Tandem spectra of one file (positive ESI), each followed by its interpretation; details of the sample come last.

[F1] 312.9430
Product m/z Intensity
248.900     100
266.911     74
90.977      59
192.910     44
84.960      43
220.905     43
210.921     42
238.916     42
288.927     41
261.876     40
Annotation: Reads as inorganic or metal-containing ion. Confidence 0.80. Retention time: 28.8 min.

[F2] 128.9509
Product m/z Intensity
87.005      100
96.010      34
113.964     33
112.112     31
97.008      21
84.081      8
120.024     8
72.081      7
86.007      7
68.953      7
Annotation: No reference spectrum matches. No formula scored well. Retention time: 28.7 min.

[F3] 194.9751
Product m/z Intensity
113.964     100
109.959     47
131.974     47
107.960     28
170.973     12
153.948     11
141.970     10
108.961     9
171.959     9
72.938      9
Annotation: Reads as inorganic or metal-containing ion. Confidence 0.80. Retention time: 28.7 min.

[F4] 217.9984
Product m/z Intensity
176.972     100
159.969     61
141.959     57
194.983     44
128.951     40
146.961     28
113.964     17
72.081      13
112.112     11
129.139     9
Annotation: Reads as inorganic or metal-containing ion. Confidence 0.65. Retention time: 28.8 min.

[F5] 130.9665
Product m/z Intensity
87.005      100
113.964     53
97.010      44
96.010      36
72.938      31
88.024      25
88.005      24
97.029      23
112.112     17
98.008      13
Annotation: Probably not a sample metabolite as such: iron adduct ion, FeC2H5NO2+. Confidence 0.97. Retention time: 28.6 min.

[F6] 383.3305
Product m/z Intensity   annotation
383.330     100         C27H43O+ precursor
81.071      16          C6H9+
90.977      8
95.086      5           C7H11+
107.049     4           C7H7O+
157.101     4           C12H13+
335.863     4
135.116     3           C10H15+
307.868     3
325.879     3
Annotation: Best ion formula, uncertain: C27H43O+. Class: Steroids and steroid derivatives. Confidence 0.69. Retention time: 28.8 min.
Structure candidates, most likely first: 7alpha,25-dihydroxycholesterol, CC(CCCC(C)(C)O)C1CCC2C3C(O)C=C4CC(O)CCC4(C)C3CCC12C as [M+H-2H2O]+: 7%; 3,5-cholestadien-7-one, CC(C)CCCC(C)C1CCC2C3C(=O)C=C4C=CCCC4(C)C3CCC12C as [M+H]+: 5%; other: 88%

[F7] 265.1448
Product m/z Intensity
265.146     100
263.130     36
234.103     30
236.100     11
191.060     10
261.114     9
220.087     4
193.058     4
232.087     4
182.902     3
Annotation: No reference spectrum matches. No formula scored well. Neutral losses: CH5N to 234.103, C2H7N to 220.087. Retention time: 28.5 min.

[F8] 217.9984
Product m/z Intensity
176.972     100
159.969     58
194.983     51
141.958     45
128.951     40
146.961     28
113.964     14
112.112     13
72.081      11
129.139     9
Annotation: Reads as inorganic or metal-containing ion. Confidence 0.65. Retention time: 28.6 min.

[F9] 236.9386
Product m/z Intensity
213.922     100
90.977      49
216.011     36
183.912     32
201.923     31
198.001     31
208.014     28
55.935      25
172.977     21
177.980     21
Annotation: Reads as inorganic or metal-containing ion. Confidence 0.65. Retention time: 28.5 min.

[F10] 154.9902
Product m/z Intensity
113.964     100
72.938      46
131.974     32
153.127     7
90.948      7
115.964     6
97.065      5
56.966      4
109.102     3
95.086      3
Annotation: Reads as inorganic or metal-containing ion. Confidence 0.80. Retention time: 28.7 min.

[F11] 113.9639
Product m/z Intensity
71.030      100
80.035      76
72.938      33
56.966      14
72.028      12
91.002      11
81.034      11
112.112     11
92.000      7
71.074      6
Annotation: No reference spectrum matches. No formula scored well. Retention time: 28.6 min.

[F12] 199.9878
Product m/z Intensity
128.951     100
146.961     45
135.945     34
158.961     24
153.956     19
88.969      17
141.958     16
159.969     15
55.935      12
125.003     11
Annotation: Reads as inorganic or metal-containing ion. Confidence 0.80. Retention time: 28.7 min.

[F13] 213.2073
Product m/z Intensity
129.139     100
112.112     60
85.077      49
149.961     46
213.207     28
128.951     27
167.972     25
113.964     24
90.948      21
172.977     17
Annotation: Best ion formula, uncertain: C11H25N4+. This spectrum alone may not be enough to confirm it. Retention time: 28.5 min.

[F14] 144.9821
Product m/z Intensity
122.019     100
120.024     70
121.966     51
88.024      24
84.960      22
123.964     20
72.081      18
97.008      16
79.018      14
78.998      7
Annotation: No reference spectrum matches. No formula scored well. Neutral losses: C2H4O2 to 84.960. Retention time: 28.6 min.

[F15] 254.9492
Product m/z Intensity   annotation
213.922     100         C5H3Cl3NO2+ loss of C2H3N
90.977      35
231.934     21
232.921     17
201.923     13          C4H3Cl3NO2+ loss of C3H3N
69.070      12
57.071      11
183.912     10          C4HCl3NO+ loss of C3H5NO
250.939     10
81.070      9
Annotation: Best ion formula, uncertain: C7H6Cl3N2O2+. Confidence 0.58. Retention time: 28.8 min.

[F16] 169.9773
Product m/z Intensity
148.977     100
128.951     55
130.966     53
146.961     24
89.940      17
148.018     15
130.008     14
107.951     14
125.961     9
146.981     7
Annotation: Reads as inorganic or metal-containing ion. Confidence 0.80. Retention time: 28.7 min.

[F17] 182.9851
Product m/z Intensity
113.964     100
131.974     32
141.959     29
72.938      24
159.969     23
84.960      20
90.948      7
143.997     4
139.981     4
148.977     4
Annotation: Reads as inorganic or metal-containing ion. Confidence 0.80. Retention time: 28.5 min.

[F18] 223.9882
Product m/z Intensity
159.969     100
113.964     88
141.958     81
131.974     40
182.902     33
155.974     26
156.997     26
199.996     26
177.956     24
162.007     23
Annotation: Reads as inorganic or metal-containing ion. Confidence 0.80. Retention time: 28.6 min.

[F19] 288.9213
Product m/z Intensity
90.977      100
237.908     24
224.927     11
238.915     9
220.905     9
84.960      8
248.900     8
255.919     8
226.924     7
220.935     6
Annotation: Reads as inorganic or metal-containing ion. Confidence 0.80. Retention time: 28.8 min.

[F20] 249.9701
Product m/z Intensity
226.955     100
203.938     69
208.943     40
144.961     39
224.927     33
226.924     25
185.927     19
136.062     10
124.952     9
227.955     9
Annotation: Reads as inorganic or metal-containing ion. Confidence 0.80. Retention time: 28.5 min.

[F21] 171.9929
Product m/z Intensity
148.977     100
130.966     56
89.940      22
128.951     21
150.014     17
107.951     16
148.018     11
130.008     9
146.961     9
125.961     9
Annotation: Reads as inorganic or metal-containing ion. Confidence 0.80. Retention time: 28.5 min.

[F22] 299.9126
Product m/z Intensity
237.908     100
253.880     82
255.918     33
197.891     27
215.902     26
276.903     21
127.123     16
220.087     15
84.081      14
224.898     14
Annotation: Reads as inorganic or metal-containing ion. Confidence 0.80. Retention time: 28.5 min.

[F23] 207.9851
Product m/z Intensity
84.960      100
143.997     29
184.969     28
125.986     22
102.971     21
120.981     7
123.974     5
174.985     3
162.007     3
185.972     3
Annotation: Reads as inorganic or metal-containing ion. Confidence 0.80. Retention time: 28.6 min.

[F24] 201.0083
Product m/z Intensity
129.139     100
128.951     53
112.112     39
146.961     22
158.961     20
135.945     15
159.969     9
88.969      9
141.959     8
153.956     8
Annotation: Probably not a sample metabolite as such: iron adduct ion, FeC6H11NO3+. Confidence 0.96. Retention time: 28.6 min.

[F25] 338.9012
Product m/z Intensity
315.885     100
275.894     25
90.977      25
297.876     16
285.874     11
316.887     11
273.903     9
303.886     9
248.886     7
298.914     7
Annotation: Reads as inorganic or metal-containing ion. Confidence 0.65. Retention time: 28.5 min.

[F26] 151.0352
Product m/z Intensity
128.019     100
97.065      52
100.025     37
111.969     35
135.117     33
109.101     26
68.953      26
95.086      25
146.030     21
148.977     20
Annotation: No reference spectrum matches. No formula scored well. Retention time: 28.7 min.

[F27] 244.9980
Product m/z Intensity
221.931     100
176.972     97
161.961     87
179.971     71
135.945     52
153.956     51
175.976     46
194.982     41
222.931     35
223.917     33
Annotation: Reads as inorganic or metal-containing ion. Confidence 0.80. Retention time: 28.5 min.

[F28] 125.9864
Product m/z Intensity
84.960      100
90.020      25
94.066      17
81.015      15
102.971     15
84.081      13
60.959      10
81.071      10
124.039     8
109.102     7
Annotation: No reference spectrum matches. No formula scored well. Retention time: 28.6 min.

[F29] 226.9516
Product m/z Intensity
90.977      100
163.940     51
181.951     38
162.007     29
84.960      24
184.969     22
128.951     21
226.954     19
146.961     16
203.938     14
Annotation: Reads as inorganic or metal-containing ion. Confidence 0.80. Retention time: 28.7 min.

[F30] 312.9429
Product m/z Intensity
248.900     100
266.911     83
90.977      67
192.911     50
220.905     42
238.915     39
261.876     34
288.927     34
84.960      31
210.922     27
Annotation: Reads as inorganic or metal-containing ion. Confidence 0.80. Retention time: 28.5 min.

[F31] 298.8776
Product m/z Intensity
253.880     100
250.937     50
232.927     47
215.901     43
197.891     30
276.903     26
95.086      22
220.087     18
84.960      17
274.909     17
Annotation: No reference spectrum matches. No formula scored well. By mass alone: 95.086 C7H11+. Retention time: 28.8 min.

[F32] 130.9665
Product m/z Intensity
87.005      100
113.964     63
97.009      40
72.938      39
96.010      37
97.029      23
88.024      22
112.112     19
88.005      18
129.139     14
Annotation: Probably not a sample metabolite as such: iron adduct ion, FeC2H5NO2+. A better scan would help confirm this. Confidence 0.95. Retention time: 28.7 min.

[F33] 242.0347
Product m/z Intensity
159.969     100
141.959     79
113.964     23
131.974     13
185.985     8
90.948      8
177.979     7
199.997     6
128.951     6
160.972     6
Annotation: Reads as inorganic or metal-containing ion. Confidence 0.80. Retention time: 28.5 min.

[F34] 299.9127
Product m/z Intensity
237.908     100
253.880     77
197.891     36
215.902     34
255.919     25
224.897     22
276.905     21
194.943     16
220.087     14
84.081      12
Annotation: Reads as inorganic or metal-containing ion. Confidence 0.80. Retention time: 28.7 min.

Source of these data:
Source: Streptomyces nojiriensis
Acquired on: Q Exactive HF
Study design: Test upload of LC-MS data from Streptomyces nojiriensis, strain JCM3382, with three runs that appear to be replicates.
Strain: JCM3382
Title: Test upload 20210730 test Data set
Repository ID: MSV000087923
